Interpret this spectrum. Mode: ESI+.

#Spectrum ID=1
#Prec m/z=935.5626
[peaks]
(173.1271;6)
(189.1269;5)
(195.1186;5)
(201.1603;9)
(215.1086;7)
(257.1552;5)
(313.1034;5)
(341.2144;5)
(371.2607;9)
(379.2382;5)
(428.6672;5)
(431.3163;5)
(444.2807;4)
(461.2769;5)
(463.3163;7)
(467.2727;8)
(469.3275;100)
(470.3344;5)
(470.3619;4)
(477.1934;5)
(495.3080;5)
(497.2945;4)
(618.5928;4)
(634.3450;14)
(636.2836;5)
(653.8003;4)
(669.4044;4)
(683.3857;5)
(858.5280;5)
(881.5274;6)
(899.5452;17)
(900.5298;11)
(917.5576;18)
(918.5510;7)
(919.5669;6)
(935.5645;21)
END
Losses from the precursor: H2O + NH3 to 900.5298, 2 H2O to 899.5452. Eluted at 6.5 min.

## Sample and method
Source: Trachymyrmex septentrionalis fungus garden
Acquired on: maXis
Sample metadata: method: C18 UHPLC, maXis Q-TOF ESI; material: fungus garden; extract: DCM:MeOH 2:1
Data set: 20180213 NSF FGA metadata MassIVE
